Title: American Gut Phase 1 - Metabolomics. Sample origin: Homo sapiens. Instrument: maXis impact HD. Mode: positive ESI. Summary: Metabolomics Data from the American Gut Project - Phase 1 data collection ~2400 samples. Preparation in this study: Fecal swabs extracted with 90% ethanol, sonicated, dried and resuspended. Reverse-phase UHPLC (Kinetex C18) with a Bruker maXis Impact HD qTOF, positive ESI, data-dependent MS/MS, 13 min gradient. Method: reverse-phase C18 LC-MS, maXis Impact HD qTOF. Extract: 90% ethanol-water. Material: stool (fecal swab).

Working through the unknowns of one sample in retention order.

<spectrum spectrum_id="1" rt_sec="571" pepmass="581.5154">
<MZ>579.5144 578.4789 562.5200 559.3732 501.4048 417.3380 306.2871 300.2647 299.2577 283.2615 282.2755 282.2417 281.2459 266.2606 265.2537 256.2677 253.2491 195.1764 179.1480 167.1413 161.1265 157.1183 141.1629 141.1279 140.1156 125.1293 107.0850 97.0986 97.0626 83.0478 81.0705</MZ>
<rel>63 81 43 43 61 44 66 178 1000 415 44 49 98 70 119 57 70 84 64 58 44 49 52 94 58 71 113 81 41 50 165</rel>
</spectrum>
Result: Tentative composition C36H69O5+.
Peaks: 81.0705 C6H9+; 83.0478 C5H7O+; 107.0850 C8H11+; 141.1279 C9H17O+; 141.1629 C10H21+; 281.2459 C18H33O2+; 283.2615 C18H35O2+; 299.2577 C18H35O3+

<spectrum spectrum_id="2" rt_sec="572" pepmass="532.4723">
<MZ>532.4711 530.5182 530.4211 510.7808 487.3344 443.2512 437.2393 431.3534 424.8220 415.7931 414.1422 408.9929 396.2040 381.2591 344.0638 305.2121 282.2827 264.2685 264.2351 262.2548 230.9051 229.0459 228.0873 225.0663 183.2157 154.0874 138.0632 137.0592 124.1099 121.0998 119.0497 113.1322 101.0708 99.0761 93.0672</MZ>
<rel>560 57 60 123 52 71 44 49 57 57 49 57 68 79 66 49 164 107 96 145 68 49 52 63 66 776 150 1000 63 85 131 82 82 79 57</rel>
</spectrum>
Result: C34H62NO3+; most likely C34H61NO3 as [M+H]+. No structure assigned.

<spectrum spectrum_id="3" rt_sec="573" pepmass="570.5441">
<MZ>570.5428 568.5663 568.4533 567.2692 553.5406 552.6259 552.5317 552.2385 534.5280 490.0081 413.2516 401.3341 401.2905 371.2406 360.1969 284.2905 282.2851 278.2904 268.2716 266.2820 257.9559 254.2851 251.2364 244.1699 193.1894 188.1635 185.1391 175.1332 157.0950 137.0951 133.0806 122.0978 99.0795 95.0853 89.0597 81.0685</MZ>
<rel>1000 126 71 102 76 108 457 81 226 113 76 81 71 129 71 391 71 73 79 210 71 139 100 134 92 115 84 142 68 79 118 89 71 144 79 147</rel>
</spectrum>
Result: Tentative composition C35H72NO4+.

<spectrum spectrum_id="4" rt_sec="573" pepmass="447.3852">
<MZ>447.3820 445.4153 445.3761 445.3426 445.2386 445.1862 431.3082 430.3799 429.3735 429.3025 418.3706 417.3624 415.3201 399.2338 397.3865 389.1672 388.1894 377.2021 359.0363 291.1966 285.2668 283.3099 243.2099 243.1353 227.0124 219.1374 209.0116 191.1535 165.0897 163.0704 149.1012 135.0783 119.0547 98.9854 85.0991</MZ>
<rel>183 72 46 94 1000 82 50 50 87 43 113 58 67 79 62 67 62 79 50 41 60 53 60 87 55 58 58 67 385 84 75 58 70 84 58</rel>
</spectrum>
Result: The ion is C29H51O3+. A better scan would help confirm this. Much of the strong signal is not assigned to this ion.

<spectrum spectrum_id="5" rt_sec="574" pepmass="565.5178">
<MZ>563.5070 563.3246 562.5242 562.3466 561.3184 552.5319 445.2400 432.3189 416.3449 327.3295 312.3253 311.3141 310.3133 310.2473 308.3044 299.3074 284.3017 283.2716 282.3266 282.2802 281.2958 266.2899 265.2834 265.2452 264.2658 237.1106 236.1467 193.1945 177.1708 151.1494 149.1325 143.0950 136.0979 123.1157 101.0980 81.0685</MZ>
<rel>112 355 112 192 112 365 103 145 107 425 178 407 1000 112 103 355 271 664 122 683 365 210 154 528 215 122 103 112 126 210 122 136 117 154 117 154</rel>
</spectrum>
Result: Tentative composition C36H69O4+. Much of the strong signal is not assigned to this ion.

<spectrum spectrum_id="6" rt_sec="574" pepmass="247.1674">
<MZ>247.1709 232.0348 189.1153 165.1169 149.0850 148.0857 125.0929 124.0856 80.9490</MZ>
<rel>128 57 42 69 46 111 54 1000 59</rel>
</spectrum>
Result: Tentative composition C12H19N6+. A better scan would help confirm this. Confidence 0.88.
Peaks: 124.0856 C6H10N3+; 148.0857 C8H10N3+ (C4H9N3 lost)

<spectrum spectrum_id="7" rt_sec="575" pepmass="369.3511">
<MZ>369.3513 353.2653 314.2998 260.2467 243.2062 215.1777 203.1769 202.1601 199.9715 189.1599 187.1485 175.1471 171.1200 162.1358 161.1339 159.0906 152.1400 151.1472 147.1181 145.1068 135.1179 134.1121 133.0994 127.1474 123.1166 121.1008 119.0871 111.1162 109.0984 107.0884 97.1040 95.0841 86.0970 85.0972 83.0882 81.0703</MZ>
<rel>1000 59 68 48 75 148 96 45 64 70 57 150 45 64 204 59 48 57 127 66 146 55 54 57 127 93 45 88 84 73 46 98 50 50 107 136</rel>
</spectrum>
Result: Low-mass fragments fit 159.0906 C10H11N2+, 151.1472 C11H19+, 145.1068 C5H13N4O+, 127.1474 C9H19+, 123.1166 C9H15+, 121.1008 C9H13+, 111.1162 C8H15+, 86.0970 C5H12N+, 81.0703 C6H9+. Commonly read as 159.0906 (tryptophan immonium), 86.0970 (leucine or isoleucine immonium), though other structures fit.

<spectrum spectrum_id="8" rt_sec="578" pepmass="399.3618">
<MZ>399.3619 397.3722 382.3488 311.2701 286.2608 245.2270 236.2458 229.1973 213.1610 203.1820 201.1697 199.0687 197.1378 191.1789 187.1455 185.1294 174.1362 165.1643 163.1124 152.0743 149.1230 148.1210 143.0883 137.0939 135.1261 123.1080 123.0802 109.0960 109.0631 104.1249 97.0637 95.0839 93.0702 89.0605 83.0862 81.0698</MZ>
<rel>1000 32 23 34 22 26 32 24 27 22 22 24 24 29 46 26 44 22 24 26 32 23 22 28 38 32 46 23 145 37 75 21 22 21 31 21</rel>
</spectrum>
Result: Tentative composition C28H47O+.

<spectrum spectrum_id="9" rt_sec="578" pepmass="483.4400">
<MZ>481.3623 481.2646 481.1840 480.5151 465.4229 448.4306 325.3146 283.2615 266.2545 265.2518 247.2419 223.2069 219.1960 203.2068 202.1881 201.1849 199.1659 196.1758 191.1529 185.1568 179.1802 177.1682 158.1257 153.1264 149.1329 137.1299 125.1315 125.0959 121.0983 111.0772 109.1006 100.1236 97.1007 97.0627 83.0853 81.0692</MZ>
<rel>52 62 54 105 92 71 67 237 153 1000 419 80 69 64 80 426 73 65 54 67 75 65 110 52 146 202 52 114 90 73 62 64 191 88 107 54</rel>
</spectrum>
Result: C30H59O4+; most likely C30H58O4 as [M+H]+. No structure assigned. Likely class: Fatty Acyls. Confidence 0.81.
Peaks: 81.0692 C6H9+; 83.0853 C6H11+; 97.1007 C7H13+; 109.1006 C8H13+; 125.0959 C8H13O+; 125.1315 C9H17+; 149.1329 C11H17+; 153.1264 C10H17O+; 201.1849 C12H25O2+; 219.1960 C12H27O3+; 247.2419 C18H31+; 265.2518 C18H33O+; 283.2615 C18H35O2+
Structure candidates for C30H58O4 [M+H]+, most likely first: 2-dodecanoyloxyoctadecanoic acid, CCCCCCCCCCCCCCCCC(OC(=O)CCCCCCCCCCC)C(=O)O: 19%; 2-hexadecanoyloxytetradecanoic acid, CCCCCCCCCCCCCCCC(=O)OC(CCCCCCCCCCCC)C(=O)O: 10%; FAHFA 30:0, CCCCCCCCCCCC(=O)OC(CCCCCCCCC)CCCCCCCC(=O)O: 7%; 2-octadecanoyloxydodecanoic acid, CCCCCCCCCCCCCCCCCC(=O)OC(CCCCCCCCCC)C(=O)O: 6%; 2-pentadecanoyloxypentadecanoic acid, CCCCCCCCCCCCCCC(=O)OC(CCCCCCCCCCCCC)C(=O)O: 6%; not listed: 52%

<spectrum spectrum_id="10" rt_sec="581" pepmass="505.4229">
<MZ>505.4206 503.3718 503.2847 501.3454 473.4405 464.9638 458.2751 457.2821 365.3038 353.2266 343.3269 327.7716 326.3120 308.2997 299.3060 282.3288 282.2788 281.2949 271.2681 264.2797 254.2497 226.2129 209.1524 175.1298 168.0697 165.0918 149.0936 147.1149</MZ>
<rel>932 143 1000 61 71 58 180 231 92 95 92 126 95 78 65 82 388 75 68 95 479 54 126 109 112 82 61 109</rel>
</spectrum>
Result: The ion is C30H58NaO4+. Another ion of the same compound would help confirm this. Much of the strong signal is not assigned to this ion.

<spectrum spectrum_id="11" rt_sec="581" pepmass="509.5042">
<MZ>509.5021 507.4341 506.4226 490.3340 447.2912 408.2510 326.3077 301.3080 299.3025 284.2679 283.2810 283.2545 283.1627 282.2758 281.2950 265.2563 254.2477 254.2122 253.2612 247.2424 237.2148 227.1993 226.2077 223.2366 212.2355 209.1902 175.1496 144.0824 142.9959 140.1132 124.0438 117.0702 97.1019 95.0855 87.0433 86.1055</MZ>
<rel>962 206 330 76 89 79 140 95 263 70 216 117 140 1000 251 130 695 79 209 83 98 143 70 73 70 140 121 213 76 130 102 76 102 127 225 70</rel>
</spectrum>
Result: Tentative composition C32H65N2O2+. A better scan would help confirm this.

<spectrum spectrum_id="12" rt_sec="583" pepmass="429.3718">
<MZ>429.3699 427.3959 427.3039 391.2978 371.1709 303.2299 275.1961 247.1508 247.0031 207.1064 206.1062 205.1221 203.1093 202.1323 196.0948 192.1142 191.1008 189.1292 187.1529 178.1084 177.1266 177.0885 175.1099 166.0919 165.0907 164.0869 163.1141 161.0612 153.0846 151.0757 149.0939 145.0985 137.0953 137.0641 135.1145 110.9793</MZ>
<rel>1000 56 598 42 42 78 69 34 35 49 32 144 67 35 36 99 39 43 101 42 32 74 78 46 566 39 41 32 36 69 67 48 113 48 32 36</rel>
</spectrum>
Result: The ion is C29H49O2+. Confidence 0.97.
Peaks: 137.0953 C9H13O+; 151.0757 C9H11O2+; 165.0907 C10H13O2+; 177.1266 C12H17O+; 192.1142 C12H16O2+•; 205.1221 C13H17O2+; 303.2299 C20H31O2+; 429.3699 precursor

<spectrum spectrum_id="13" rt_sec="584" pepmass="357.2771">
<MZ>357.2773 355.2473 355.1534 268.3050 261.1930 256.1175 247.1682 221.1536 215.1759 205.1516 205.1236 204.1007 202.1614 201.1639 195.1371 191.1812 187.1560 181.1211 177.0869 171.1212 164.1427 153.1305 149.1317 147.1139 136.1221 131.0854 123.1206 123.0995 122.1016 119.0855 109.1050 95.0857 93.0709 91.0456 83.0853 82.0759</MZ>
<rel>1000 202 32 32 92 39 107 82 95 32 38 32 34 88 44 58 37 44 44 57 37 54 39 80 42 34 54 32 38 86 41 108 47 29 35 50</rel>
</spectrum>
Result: The ion is C24H37O2+. A better scan would help confirm this.

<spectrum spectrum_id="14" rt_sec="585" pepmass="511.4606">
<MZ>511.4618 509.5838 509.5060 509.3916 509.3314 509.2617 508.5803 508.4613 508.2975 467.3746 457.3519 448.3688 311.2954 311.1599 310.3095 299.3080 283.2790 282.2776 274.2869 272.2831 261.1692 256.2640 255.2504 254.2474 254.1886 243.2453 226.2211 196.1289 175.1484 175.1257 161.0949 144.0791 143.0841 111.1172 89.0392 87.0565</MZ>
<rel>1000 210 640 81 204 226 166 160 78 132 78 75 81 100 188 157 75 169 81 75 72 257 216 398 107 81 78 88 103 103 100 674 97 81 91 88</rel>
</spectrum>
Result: The ion is C34H59N2O+. A better scan would help confirm this.

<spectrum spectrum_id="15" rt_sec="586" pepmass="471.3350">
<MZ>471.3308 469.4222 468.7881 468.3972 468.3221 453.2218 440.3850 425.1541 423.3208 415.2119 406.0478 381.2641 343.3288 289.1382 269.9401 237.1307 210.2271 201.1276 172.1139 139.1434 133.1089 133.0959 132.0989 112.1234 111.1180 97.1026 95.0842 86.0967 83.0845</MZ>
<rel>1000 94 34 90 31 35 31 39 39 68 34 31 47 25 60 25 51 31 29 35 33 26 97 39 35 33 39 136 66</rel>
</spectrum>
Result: Low-mass fragments fit 133.0959 C5H13N2O2+, 86.0967 C5H12N+, 83.0845 C6H11+. Commonly read as 86.0967 (leucine or isoleucine immonium), though other structures fit.

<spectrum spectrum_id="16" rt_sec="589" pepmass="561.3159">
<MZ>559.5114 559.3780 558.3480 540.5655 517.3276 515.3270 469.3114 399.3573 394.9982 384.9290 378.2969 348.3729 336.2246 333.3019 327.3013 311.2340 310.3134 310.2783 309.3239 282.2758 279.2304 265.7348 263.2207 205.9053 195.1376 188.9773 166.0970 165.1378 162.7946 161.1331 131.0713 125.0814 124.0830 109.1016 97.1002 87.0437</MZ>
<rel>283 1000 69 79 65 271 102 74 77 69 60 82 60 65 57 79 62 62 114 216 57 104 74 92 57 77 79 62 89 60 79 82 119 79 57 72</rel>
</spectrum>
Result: Low-mass fragments fit 165.1378 C10H17N2+, 161.1331 C12H17+, 109.1016 C8H13+, 97.1002 C7H13+, 87.0437 C4H7O2+.
